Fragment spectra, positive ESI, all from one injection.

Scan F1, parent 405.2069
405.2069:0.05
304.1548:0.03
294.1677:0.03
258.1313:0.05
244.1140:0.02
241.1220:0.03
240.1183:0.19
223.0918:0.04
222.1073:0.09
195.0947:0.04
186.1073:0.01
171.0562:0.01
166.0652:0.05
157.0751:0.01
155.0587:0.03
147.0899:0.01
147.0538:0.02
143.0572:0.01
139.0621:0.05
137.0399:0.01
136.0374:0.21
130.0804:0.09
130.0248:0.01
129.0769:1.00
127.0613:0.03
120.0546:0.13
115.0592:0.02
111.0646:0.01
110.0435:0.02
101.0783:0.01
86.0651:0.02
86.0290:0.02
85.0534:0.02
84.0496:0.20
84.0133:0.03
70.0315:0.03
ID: Likely magnesium adduct ion: MgC14H34N2O8Na+. Observed at 2.4 min.

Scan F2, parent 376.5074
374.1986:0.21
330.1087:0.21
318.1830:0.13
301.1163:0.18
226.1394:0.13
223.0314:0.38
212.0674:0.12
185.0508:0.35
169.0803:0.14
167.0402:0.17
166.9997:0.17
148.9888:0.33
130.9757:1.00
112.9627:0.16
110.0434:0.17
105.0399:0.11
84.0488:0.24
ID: Reads as inorganic or metal-containing ion. A better scan would help confirm this. Observed at 4.1 min.

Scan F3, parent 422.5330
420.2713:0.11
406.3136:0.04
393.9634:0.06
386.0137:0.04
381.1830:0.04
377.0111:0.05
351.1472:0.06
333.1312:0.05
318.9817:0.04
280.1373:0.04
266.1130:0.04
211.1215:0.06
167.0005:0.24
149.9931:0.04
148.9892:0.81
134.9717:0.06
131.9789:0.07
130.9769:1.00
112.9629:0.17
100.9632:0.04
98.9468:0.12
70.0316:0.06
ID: Reads as inorganic or metal-containing ion. Observed at 4.3 min.

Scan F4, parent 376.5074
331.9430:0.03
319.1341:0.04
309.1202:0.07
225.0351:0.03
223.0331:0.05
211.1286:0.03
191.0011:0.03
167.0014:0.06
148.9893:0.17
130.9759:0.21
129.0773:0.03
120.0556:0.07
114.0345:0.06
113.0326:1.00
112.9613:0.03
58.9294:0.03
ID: Reads as inorganic or metal-containing ion. A better scan would help confirm this. Observed at 4.2 min.

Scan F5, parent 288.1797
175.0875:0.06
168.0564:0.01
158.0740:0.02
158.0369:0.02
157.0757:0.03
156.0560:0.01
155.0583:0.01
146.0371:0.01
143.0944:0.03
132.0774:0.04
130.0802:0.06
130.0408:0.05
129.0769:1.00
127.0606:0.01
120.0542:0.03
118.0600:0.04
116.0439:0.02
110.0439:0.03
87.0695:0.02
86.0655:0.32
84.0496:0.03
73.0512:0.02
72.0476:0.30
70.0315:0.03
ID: Likely magnesium adduct ion: MgC13H28O5+. Observed at 2.4 min.

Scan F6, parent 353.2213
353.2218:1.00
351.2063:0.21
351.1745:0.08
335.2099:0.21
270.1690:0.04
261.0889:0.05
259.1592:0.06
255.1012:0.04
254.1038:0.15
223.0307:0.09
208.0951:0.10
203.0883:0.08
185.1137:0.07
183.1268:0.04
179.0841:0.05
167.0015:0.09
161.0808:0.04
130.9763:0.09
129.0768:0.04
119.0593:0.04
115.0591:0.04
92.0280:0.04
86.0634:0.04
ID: Precursor loses H2O to 335.2099. Low-mass fragments fit 161.0808 C7H13O4+. Observed at 4.1 min.

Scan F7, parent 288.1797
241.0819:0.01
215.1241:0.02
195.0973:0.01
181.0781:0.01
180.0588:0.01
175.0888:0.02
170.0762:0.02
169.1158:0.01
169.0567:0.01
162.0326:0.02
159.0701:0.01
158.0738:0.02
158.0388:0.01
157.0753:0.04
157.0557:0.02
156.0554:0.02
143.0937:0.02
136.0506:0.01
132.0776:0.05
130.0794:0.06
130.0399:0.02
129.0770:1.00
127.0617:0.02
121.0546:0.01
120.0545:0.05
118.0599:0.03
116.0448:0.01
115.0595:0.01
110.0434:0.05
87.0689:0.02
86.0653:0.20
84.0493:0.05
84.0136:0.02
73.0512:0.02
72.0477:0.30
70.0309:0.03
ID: Likely magnesium adduct ion: MgC13H28O5+. Observed at 2.4 min.

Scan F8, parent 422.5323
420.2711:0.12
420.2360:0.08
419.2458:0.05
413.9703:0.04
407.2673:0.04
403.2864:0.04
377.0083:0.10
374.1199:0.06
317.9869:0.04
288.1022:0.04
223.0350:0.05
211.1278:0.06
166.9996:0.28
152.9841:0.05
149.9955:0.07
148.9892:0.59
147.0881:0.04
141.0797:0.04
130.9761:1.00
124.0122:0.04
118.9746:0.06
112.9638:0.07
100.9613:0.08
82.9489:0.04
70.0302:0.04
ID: Reads as inorganic or metal-containing ion. Observed at 4.1 min.

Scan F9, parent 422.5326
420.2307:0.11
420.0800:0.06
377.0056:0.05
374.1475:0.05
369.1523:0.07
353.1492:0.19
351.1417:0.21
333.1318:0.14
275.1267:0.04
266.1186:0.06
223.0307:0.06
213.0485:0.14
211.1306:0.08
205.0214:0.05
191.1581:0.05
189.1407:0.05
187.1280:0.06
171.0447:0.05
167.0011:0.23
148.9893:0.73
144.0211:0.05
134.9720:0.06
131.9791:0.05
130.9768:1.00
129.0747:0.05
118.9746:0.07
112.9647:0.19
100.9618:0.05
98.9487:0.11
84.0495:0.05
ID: Reads as inorganic or metal-containing ion. A better scan would help confirm this. Observed at 4.2 min.

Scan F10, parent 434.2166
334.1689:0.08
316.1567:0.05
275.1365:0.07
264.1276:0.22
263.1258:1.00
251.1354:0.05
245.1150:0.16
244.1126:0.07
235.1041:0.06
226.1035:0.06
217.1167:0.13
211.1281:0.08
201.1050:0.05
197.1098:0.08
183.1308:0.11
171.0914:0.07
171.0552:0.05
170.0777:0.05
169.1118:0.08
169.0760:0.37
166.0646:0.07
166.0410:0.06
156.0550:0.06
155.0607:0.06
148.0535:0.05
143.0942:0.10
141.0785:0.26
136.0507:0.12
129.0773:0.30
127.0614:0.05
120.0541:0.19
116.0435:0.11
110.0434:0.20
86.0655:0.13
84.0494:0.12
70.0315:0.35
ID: Low-mass fragments fit 171.0914 C11H11N2+, 155.0607 C10H7N2+. Observed at 2.8 min.

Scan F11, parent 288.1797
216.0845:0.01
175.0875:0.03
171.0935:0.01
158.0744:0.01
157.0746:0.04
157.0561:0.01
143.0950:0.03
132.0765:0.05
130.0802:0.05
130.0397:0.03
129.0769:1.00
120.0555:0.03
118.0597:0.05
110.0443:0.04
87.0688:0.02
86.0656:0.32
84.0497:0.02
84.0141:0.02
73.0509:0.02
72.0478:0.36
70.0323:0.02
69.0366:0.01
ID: Likely magnesium adduct ion: MgC13H28O5+. Observed at 2.4 min.

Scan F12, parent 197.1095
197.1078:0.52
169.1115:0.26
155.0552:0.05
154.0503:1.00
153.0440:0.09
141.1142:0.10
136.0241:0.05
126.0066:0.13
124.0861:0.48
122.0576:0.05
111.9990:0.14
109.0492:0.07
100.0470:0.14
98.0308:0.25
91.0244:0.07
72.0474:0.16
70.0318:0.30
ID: Unknown. Observed at 4.0 min.

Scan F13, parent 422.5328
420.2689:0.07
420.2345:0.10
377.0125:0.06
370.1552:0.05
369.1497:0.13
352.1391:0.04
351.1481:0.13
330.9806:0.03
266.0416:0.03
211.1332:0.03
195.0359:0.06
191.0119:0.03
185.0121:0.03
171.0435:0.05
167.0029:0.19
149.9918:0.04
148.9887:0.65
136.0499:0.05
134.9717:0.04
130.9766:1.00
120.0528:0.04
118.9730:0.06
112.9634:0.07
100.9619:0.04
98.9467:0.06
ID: Reads as inorganic or metal-containing ion. Observed at 4.3 min.

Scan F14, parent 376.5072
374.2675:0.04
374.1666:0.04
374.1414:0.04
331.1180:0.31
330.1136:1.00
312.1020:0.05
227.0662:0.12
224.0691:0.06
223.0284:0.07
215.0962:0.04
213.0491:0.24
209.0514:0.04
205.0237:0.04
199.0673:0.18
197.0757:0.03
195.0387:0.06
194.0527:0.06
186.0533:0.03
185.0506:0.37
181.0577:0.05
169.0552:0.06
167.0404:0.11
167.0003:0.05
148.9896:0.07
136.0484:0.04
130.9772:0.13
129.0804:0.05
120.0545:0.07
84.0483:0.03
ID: Reads as inorganic or metal-containing ion. A better scan would help confirm this. Observed at 4.1 min.

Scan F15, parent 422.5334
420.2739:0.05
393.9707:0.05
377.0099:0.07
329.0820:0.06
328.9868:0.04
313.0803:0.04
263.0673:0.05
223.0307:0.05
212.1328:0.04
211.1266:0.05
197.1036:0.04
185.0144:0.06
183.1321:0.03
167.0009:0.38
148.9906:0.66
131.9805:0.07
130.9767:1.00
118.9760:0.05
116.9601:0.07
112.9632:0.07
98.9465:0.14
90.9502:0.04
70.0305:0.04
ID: Reads as inorganic or metal-containing ion. Observed at 4.3 min.

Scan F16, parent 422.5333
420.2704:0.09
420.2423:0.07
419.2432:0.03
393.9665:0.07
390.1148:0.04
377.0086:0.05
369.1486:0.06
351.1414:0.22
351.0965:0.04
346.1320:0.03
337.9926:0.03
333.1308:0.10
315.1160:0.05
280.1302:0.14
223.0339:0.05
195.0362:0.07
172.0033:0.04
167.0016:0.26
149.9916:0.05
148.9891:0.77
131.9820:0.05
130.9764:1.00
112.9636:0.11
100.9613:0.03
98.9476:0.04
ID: Reads as inorganic or metal-containing ion. A better scan would help confirm this. Observed at 4.3 min.

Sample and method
Species: Micrococcus sp.
Instrument: impact HD
Extract: SPE HLB, 100% MeOH elution
Material: culture extract of skin isolate
Medium: TSB
Setting: human skin isolate
Study: Human Skin Microbiome Isolates
